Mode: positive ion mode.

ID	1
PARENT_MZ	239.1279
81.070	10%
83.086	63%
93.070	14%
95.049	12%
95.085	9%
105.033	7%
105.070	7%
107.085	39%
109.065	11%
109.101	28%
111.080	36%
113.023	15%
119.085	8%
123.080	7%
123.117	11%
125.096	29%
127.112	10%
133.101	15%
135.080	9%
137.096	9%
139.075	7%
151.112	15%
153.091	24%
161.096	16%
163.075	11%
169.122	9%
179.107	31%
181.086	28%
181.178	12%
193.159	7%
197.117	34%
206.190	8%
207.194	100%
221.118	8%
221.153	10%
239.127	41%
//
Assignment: Ion C13H19O4+, likely [M+H]+ of C13H18O4; structure open. Likely class: Benzene and substituted derivatives. (p = 0.92). tR 7.4 min.
Annotated peaks: 239.127 = C13H19O4+ (precursor); 221.118 = C13H17O3+ loss of H2O; 197.117 = C11H17O3+ loss of C2H2O; 181.086 = C10H13O3+ loss of C3H6O; 179.107 = C11H15O2+ loss of C2H4O2; 169.122 = C10H17O2+ loss of C3H2O2; 163.075 = C10H11O2+ loss of C3H8O2; 161.096 = C11H13O+ loss of C2H6O3; 153.091 = C9H13O2+ loss of C4H6O2; 151.112 = C10H15O+ loss of C3H4O3; 139.075 = C8H11O2+; 137.096 = C9H13O+; 135.080 = C9H11O+; 133.101 = C10H13+; 127.112 = C8H15O+; 125.096 = C8H13O+; 123.117 = C9H15+; 123.080 = C8H11O+; 119.085 = C9H11+; 113.023 = C5H5O3+; 111.080 = C7H11O+; 109.101 = C8H13+; 109.065 = C7H9O+; 107.085 = C8H11+; 105.070 = C8H9+; 105.033 = C7H5O+; 95.085 = C7H11+; 95.049 = C6H7O+; 93.070 = C7H9+; 83.086 = C6H11+; 81.070 = C6H9+

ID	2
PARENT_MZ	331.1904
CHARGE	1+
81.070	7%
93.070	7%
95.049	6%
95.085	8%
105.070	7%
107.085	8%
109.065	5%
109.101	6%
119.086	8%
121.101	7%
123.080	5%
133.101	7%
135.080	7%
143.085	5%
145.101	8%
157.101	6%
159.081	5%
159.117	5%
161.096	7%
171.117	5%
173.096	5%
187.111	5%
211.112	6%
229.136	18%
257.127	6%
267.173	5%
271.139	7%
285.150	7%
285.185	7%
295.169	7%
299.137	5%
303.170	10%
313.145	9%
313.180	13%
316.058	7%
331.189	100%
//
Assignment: The ion is C20H27O4+. (p = 1.00). tR 7.5 min.
Annotated peaks: 331.189 = C20H27O4+ (precursor); 313.180 = C20H25O3+ loss of H2O; 295.169 = C20H23O2+ loss of 2 H2O; 285.185 = C19H25O2+ loss of CH2O2; 211.112 = C15H15O+; 187.111 = C13H15O+; 173.096 = C12H13O+; 171.117 = C13H15+; 161.096 = C11H13O+; 159.117 = C12H15+; 159.081 = C11H11O+; 157.101 = C12H13+; 145.101 = C11H13+; 143.085 = C11H11+; 135.080 = C9H11O+; 133.101 = C10H13+; 123.080 = C8H11O+; 119.086 = C9H11+; 109.101 = C8H13+; 109.065 = C7H9O+; 107.085 = C8H11+; 105.070 = C8H9+; 95.085 = C7H11+; 95.049 = C6H7O+; 93.070 = C7H9+; 81.070 = C6H9+

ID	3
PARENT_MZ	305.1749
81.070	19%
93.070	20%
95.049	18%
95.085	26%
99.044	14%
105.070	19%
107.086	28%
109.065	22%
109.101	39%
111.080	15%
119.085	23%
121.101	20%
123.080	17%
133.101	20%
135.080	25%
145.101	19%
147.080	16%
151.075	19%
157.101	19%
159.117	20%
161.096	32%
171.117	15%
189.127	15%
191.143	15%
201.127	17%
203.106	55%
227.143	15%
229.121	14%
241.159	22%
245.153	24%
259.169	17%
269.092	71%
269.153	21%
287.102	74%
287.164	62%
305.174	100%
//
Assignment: The ion is C18H25O4+. (p = 1.00). tR 7.6 min.
Annotated peaks: 305.174 = C18H25O4+ (precursor); 287.164 = C18H23O3+ loss of H2O; 269.153 = C18H21O2+ loss of 2 H2O; 259.169 = C17H23O2+ loss of CH2O2; 245.153 = C16H21O2+ loss of C2H4O2; 241.159 = C17H21O+ loss of CH2O2 + H2O; 229.121 = C15H17O2+ loss of C3H8O2; 227.143 = C16H19O+ loss of C2H6O3; 203.106 = C13H15O2+; 201.127 = C14H17O+; 191.143 = C13H19O+; 189.127 = C13H17O+; 171.117 = C13H15+; 161.096 = C11H13O+; 159.117 = C12H15+; 157.101 = C12H13+; 151.075 = C9H11O2+; 147.080 = C10H11O+; 145.101 = C11H13+; 135.080 = C9H11O+; 133.101 = C10H13+; 123.080 = C8H11O+; 119.085 = C9H11+; 111.080 = C7H11O+; 109.101 = C8H13+; 109.065 = C7H9O+; 107.086 = C8H11+; 105.070 = C8H9+; 99.044 = C5H7O2+; 95.085 = C7H11+; 95.049 = C6H7O+; 93.070 = C7H9+; 81.070 = C6H9+

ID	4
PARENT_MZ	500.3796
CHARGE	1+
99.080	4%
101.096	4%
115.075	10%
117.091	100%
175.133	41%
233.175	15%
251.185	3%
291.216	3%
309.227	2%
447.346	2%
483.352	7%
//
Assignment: [M+NH4]+ of C24H50O9, probably PPG (8), CC(O)COC(C)COC(C)COC(C)COC(C)COC(C)COC(C)COC(C)CO. Likely class: Organooxygen compounds. (p = 0.77). tR 7.7 min.
Annotated peaks: 483.352 = C24H51O9+ loss of NH3; 233.175 = C12H25O4+; 175.133 = C9H19O3+; 117.091 = C6H13O2+; 115.075 = C6H11O2+; 99.080 = C6H11O+
Candidates for C24H50O9 [M+NH4]+, with the chance of each: PPG (8), CC(O)COC(C)COC(C)COC(C)COC(C)COC(C)COC(C)COC(C)CO 77%; OCCCOCCCOCCCOCCCOCCCOCCCOCCCOCCCO 5%; CC(O)COC(C)COC(C)COC(C)COCC(C)OCC(C)OCC(C)OCC(C)O 4%; other 14%

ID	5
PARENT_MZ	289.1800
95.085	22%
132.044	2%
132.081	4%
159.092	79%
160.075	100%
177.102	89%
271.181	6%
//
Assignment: The ion is C18H25O3+. This scan alone may not settle the call. Much of the strong signal is not assigned to this ion. tR 7.9 min.

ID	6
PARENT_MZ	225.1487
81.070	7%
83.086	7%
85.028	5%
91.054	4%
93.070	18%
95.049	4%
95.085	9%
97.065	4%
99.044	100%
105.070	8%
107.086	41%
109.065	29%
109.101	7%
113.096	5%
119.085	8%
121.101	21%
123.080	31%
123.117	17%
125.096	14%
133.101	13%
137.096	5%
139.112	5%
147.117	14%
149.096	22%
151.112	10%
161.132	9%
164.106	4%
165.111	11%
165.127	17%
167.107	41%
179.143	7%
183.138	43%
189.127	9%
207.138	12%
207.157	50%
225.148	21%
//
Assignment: Ion C13H21O3+, likely [M+H]+ of C13H20O3; structure open. (p = 0.83). tR 8.0 min.
Annotated peaks: 225.148 = C13H21O3+ (precursor); 207.138 = C13H19O2+ loss of H2O; 189.127 = C13H17O+ loss of 2 H2O; 183.138 = C11H19O2+ loss of C2H2O; 179.143 = C12H19O+ loss of CH2O2; 167.107 = C10H15O2+ loss of C3H6O; 165.127 = C11H17O+ loss of C2H4O2; 161.132 = C12H17+ loss of CH2O2 + H2O; 151.112 = C10H15O+ loss of C3H6O2; 149.096 = C10H13O+ loss of C3H8O2; 147.117 = C11H15+ loss of C2H6O3; 139.112 = C9H15O+ loss of C4H6O2; 137.096 = C9H13O+ loss of C4H8O2; 133.101 = C10H13+ loss of C3H8O3; 125.096 = C8H13O+; 123.117 = C9H15+; 123.080 = C8H11O+; 119.085 = C9H11+; 113.096 = C7H13O+; 109.101 = C8H13+; 109.065 = C7H9O+; 107.086 = C8H11+; 105.070 = C8H9+; 99.044 = C5H7O2+; 95.085 = C7H11+; 95.049 = C6H7O+; 93.070 = C7H9+; 91.054 = C7H7+; 85.028 = C4H5O2+; 83.086 = C6H11+; 81.070 = C6H9+

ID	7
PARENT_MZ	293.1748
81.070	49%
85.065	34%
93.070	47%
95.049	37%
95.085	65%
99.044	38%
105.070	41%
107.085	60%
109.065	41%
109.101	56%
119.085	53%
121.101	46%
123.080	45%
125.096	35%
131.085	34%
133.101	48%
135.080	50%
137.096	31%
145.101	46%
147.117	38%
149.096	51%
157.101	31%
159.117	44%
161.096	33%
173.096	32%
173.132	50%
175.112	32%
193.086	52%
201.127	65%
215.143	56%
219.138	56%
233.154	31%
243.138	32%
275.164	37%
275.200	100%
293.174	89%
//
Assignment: The ion is C17H25O4+. (p = 0.99). tR 8.1 min.
Annotated peaks: 293.174 = C17H25O4+ (precursor); 275.164 = C17H23O3+ loss of H2O; 243.138 = C16H19O2+ loss of CH6O2; 233.154 = C15H21O2+ loss of C2H4O2; 219.138 = C14H19O2+ loss of C3H6O2; 215.143 = C15H19O+ loss of C2H6O3; 201.127 = C14H17O+ loss of C3H8O3; 193.086 = C11H13O3+; 175.112 = C12H15O+; 173.132 = C13H17+; 173.096 = C12H13O+; 161.096 = C11H13O+; 159.117 = C12H15+; 157.101 = C12H13+; 149.096 = C10H13O+; 147.117 = C11H15+; 145.101 = C11H13+; 137.096 = C9H13O+; 135.080 = C9H11O+; 133.101 = C10H13+; 131.085 = C10H11+; 125.096 = C8H13O+; 123.080 = C8H11O+; 119.085 = C9H11+; 109.101 = C8H13+; 109.065 = C7H9O+; 107.085 = C8H11+; 105.070 = C8H9+; 99.044 = C5H7O2+; 95.085 = C7H11+; 95.049 = C6H7O+; 93.070 = C7H9+; 85.065 = C5H9O+; 81.070 = C6H9+

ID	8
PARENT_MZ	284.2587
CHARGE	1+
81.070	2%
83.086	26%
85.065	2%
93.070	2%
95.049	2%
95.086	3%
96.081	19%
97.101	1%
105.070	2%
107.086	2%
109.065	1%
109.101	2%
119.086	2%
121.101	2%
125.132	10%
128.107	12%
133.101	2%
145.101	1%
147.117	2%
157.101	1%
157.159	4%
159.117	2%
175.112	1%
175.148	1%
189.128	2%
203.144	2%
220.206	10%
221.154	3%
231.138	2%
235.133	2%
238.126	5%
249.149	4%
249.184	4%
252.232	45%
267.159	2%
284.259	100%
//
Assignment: Ion C17H34NO2+, likely [M+H]+ of C17H33NO2; structure open. (p = 0.82). tR 8.3 min.
Annotated peaks: 284.259 = C17H34NO2+ (precursor); 252.232 = C16H30NO+ loss of CH4O; 220.206 = C15H26N+ loss of C2H8O2; 157.159 = C10H21O+; 147.117 = C11H15+; 133.101 = C10H13+; 128.107 = C7H14NO+; 125.132 = C9H17+; 119.086 = C9H11+; 109.101 = C8H13+; 107.086 = C8H11+; 96.081 = C6H10N+; 95.086 = C7H11+; 83.086 = C6H11+; 81.070 = C6H9+

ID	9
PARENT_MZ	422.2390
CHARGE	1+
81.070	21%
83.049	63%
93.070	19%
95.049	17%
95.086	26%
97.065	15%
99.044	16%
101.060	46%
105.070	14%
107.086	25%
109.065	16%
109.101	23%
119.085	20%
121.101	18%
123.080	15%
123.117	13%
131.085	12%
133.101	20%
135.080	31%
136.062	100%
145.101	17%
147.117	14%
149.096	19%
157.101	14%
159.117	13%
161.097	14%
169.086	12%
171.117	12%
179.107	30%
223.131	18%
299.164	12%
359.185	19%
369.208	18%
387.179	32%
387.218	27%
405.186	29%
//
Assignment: Ion formula probably C19H36NO9+. This scan alone may not settle the call. (p = 0.71). tR 8.3 min.
Annotated peaks: 179.107 = C11H15O2+; 171.117 = C13H15+; 169.086 = C9H13O3+; 161.097 = C11H13O+; 159.117 = C12H15+; 157.101 = C12H13+; 149.096 = C10H13O+; 147.117 = C11H15+; 145.101 = C11H13+; 135.080 = C9H11O+; 133.101 = C10H13+; 131.085 = C10H11+; 123.117 = C9H15+; 123.080 = C8H11O+; 119.085 = C9H11+; 109.101 = C8H13+; 109.065 = C7H9O+; 107.086 = C8H11+; 105.070 = C8H9+; 101.060 = C5H9O2+; 99.044 = C5H7O2+; 97.065 = C6H9O+; 95.086 = C7H11+; 95.049 = C6H7O+; 93.070 = C7H9+; 83.049 = C5H7O+; 81.070 = C6H9+

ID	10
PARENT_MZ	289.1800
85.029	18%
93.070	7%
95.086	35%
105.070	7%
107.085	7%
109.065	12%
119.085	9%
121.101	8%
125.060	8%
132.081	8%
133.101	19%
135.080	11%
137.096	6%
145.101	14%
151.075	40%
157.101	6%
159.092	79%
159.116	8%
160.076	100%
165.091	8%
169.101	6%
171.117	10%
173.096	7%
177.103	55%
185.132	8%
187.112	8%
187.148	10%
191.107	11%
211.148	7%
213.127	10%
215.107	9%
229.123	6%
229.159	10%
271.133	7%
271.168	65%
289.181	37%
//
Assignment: The ion is C18H25O3+. (p = 0.99). tR 8.3 min.
Annotated peaks: 289.181 = C18H25O3+ (precursor); 271.168 = C18H23O2+ loss of H2O; 229.159 = C16H21O+ loss of C2H4O2; 229.123 = C15H17O2+ loss of C3H8O; 215.107 = C14H15O2+ loss of C4H10O; 213.127 = C15H17O+ loss of C3H8O2; 211.148 = C16H19+ loss of C2H6O3; 191.107 = C12H15O2+ loss of C6H10O; 187.148 = C14H19+; 187.112 = C13H15O+; 185.132 = C14H17+; 173.096 = C12H13O+; 171.117 = C13H15+; 169.101 = C13H13+; 165.091 = C10H13O2+; 159.116 = C12H15+; 157.101 = C12H13+; 151.075 = C9H11O2+; 145.101 = C11H13+; 137.096 = C9H13O+; 135.080 = C9H11O+; 133.101 = C10H13+; 125.060 = C7H9O2+; 119.085 = C9H11+; 109.065 = C7H9O+; 107.085 = C8H11+; 105.070 = C8H9+; 95.086 = C7H11+; 93.070 = C7H9+; 85.029 = C4H5O2+

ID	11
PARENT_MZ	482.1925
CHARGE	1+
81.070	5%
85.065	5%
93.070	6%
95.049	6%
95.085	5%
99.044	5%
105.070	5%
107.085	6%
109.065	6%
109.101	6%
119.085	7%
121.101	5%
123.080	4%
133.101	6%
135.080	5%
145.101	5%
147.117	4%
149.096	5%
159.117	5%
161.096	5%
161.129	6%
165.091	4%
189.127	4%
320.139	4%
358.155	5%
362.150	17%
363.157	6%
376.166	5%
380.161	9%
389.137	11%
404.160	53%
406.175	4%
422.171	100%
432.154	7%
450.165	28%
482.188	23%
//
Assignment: Ion C25H28N3O7+, likely [M+H]+ of C25H27N3O7; structure open. (p = 0.87). tR 8.4 min.
Annotated peaks: 482.188 = C25H28N3O7+ (precursor); 450.165 = C24H24N3O6+ loss of CH4O; 432.154 = C24H22N3O5+ loss of CH6O2; 422.171 = C23H24N3O5+ loss of C2H4O2; 406.175 = C23H24N3O4+ loss of C2H4O3; 404.160 = C23H22N3O4+ loss of C2H6O3; 389.137 = C22H19N3O4+•; 380.161 = C21H22N3O4+; 376.166 = C22H22N3O3+; 362.150 = C21H20N3O3+; 358.155 = C22H20N3O2+; 320.139 = C19H18N3O2+; 189.127 = C13H17O+; 165.091 = C10H13O2+; 161.129 = C7H17N2O2+; 161.096 = C11H13O+; 159.117 = C12H15+; 149.096 = C10H13O+; 147.117 = C11H15+; 145.101 = C11H13+; 135.080 = C9H11O+; 133.101 = C10H13+; 123.080 = C8H11O+; 119.085 = C9H11+; 109.101 = C8H13+; 109.065 = C7H9O+; 107.085 = C8H11+; 105.070 = C8H9+; 99.044 = C5H7O2+; 95.085 = C7H11+; 95.049 = C6H7O+; 93.070 = C7H9+; 85.065 = C5H9O+; 81.070 = C6H9+

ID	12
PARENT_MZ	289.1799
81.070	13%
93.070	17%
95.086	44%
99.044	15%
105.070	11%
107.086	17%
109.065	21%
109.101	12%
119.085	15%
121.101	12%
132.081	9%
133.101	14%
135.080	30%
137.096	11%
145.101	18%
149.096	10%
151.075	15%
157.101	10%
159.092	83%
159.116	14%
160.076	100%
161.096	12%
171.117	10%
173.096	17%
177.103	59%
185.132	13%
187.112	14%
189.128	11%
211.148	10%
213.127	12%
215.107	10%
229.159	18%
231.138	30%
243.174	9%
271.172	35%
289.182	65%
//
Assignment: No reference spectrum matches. No formula scored well. Losses from the precursor: C2H4O2 to 229.159. By mass alone: 171.117 C13H15+, 159.116 C12H15+, 157.101 C12H13+, 151.075 C9H11O2+, 149.096 C10H13O+, 145.101 C11H13+, 137.096 C9H13O+, 135.080 C9H11O+, 133.101 C10H13+, 119.085 C9H11+, 109.101 C8H13+, 109.065 C7H9O+, 107.086 C8H11+, 105.070 C8H9+, 99.044 C5H7O2+, 95.086 C7H11+, 93.070 C7H9+, 81.070 C6H9+. tR 8.5 min.

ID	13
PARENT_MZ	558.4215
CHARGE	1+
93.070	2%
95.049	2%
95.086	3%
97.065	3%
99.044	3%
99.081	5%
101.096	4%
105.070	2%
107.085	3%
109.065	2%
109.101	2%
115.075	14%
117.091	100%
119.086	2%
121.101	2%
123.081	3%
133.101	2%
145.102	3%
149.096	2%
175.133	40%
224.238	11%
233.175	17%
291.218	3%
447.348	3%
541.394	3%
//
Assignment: Tentatively PPG (9), CC(O)COC(C)COC(C)COC(C)COC(C)COC(C)COC(C)COC(C)COC(C)CO (C27H56O10, [M+NH4]+). Likely class: Organooxygen compounds. (p = 0.65). tR 8.5 min.
Annotated peaks: 233.175 = C12H25O4+; 224.238 = C15H30N+; 175.133 = C9H19O3+; 117.091 = C6H13O2+; 115.075 = C6H11O2+; 101.096 = C6H13O+; 99.081 = C6H11O+
Candidates for C27H56O10 [M+NH4]+, with the chance of each: PPG (9), CC(O)COC(C)COC(C)COC(C)COC(C)COC(C)COC(C)COC(C)COC(C)CO 65%; other 35%

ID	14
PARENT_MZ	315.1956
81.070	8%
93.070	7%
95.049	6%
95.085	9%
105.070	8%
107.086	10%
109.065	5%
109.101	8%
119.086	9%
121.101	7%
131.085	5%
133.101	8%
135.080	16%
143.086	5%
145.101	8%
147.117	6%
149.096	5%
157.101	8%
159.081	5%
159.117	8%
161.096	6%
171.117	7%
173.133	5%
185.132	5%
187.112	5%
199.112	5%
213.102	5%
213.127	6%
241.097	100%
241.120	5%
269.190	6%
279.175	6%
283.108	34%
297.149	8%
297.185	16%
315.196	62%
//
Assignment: The ion is C20H27O3+. Much of the strong signal is not assigned to this ion. tR 9.2 min.

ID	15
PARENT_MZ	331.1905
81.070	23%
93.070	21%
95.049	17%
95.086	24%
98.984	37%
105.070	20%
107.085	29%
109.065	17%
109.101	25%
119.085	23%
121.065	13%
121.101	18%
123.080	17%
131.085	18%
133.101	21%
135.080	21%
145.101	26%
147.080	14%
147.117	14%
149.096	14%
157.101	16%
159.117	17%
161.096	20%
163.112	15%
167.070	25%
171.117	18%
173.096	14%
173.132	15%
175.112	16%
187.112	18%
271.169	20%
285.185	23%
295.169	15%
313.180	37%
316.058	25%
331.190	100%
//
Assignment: The ion is C20H27O4+. (p = 1.00). tR 9.4 min.
Annotated peaks: 331.190 = C20H27O4+ (precursor); 313.180 = C20H25O3+ loss of H2O; 295.169 = C20H23O2+ loss of 2 H2O; 285.185 = C19H25O2+ loss of CH2O2; 271.169 = C18H23O2+ loss of C2H4O2; 187.112 = C13H15O+; 175.112 = C12H15O+; 173.132 = C13H17+; 173.096 = C12H13O+; 171.117 = C13H15+; 167.070 = C9H11O3+; 163.112 = C11H15O+; 161.096 = C11H13O+; 159.117 = C12H15+; 157.101 = C12H13+; 149.096 = C10H13O+; 147.117 = C11H15+; 147.080 = C10H11O+; 145.101 = C11H13+; 135.080 = C9H11O+; 133.101 = C10H13+; 131.085 = C10H11+; 123.080 = C8H11O+; 121.065 = C8H9O+; 119.085 = C9H11+; 109.101 = C8H13+; 109.065 = C7H9O+; 107.085 = C8H11+; 105.070 = C8H9+; 95.086 = C7H11+; 95.049 = C6H7O+; 93.070 = C7H9+; 81.070 = C6H9+

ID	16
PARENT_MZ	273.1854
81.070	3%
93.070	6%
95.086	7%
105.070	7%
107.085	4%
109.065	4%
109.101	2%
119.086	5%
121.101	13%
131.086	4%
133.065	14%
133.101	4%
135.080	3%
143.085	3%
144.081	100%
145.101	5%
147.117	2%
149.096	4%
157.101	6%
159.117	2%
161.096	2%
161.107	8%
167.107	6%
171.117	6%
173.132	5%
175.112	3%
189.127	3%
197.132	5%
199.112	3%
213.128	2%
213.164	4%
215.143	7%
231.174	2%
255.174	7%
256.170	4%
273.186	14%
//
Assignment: The ion is C18H25O2+. Much of the strong signal is not assigned to this ion. tR 9.5 min.

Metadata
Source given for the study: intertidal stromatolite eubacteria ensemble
Instrument: Q Exactive
Material: pool water (dissolved organic matter)
Setting: stromatolite barrage pool
Site: S10
Extract: methanol (100%)
Method: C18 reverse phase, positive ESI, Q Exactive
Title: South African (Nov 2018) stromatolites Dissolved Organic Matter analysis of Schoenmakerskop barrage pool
